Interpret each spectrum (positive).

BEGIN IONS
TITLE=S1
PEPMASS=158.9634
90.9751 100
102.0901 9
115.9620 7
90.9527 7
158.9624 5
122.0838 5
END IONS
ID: Likely salt cluster ion: C2H2O4Na3+. A better scan would help confirm this. (p = 0.95). It comes off at 13.7 min.

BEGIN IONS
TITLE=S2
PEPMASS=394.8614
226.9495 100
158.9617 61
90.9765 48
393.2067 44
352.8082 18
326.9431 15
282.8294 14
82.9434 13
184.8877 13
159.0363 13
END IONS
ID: Likely salt cluster ion: C3H7O8Cl2Na5K+. A better scan would help confirm this. (p = 0.94). It comes off at 13.7 min.

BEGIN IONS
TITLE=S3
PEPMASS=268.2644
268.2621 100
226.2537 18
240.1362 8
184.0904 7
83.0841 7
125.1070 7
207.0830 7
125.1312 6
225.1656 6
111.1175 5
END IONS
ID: Ion formula probably C17H34NO+. A better scan would help confirm this. It comes off at 13.7 min.

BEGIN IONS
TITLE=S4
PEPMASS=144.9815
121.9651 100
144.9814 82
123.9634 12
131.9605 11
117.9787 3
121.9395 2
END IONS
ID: Likely inorganic or metal-containing ion. (p = 0.80). It comes off at 13.8 min.

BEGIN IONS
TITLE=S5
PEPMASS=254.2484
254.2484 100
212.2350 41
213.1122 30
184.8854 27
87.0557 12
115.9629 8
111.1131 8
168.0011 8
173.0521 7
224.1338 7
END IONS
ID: Ion formula probably C16H32NO+. A better scan would help confirm this. It comes off at 13.8 min.

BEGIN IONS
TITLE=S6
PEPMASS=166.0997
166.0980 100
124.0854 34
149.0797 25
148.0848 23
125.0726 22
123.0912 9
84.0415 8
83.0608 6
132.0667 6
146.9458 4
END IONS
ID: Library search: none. No confident formula. Small ions: 83.0608 C4H7N2+. It comes off at 13.9 min.

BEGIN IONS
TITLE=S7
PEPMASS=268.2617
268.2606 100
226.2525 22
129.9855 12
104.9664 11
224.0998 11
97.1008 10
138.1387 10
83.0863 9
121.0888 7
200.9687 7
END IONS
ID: Ion formula probably C17H34NO+. A better scan would help confirm this. It comes off at 14.0 min.

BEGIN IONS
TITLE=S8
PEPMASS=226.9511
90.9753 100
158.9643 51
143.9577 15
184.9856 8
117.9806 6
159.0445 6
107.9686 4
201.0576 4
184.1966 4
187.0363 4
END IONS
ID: Likely salt cluster ion: C3HO4F3Na3+. (p = 0.97). It comes off at 14.1 min.

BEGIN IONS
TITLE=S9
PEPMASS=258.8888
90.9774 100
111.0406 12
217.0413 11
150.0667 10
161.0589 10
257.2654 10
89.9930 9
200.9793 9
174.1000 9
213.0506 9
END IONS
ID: Likely salt cluster ion: CH5O4Cl2Na3K+. A better scan would help confirm this. (p = 0.94). It comes off at 14.1 min.

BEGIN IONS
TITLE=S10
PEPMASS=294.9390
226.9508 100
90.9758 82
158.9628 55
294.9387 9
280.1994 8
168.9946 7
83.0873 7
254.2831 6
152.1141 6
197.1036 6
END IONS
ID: Likely salt cluster ion: C4O4F6Na3+. (p = 0.97). It comes off at 14.1 min.

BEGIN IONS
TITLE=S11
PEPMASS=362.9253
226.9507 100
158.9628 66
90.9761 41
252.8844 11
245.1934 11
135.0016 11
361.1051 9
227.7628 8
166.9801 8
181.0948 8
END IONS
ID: Likely inorganic or metal-containing ion. (p = 0.80). It comes off at 14.1 min.

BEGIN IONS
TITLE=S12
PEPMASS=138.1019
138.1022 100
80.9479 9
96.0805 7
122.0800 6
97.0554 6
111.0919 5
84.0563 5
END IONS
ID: Ion formula C7H12N3+; adduct and structure open. A better scan would help confirm this. It comes off at 14.2 min.

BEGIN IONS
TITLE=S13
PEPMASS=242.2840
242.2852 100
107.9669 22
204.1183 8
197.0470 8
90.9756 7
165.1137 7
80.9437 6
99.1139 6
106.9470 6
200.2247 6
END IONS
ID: Ion formula probably C16H36N+. It comes off at 14.2 min.

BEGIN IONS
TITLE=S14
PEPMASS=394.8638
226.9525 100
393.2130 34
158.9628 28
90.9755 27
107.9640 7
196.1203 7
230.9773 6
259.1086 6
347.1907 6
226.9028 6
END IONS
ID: Likely inorganic or metal-containing ion. (p = 0.80). It comes off at 14.3 min.

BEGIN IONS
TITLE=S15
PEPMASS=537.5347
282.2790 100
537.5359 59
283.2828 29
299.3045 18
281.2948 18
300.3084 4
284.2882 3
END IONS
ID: [M+H]+ of C34H68N2O2; a weak lead is N-[2-(hexadecanoylamino)ethyl]hexadecanamide, CCCCCCCCCCCCCCCC(=O)NCCNC(=O)CCCCCCCCCCCCCCC or something close to it. Likely class: Fatty Acyls. (p = 0.68). It comes off at 14.3 min.
Fragment ions: m/z 281.2948 C18H37N2+; m/z 282.2790 C18H36NO+; m/z 299.3045 C18H39N2O+; m/z 537.5359 C34H69N2O2+ (precursor)
Candidates for C34H68N2O2 [M+H]+, with the chance of each: N-[2-(hexadecanoylamino)ethyl]hexadecanamide, CCCCCCCCCCCCCCCC(=O)NCCNC(=O)CCCCCCCCCCCCCCC (0.68); none of these (0.32)

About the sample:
Species: Citrus sinensis
MS platform: maXis 4G
Preparation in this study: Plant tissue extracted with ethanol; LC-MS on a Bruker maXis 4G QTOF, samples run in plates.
Hlb disease rating: 3
Health: Non-Survivor
Material: Roots
Strain: Ruby Red
Genotype: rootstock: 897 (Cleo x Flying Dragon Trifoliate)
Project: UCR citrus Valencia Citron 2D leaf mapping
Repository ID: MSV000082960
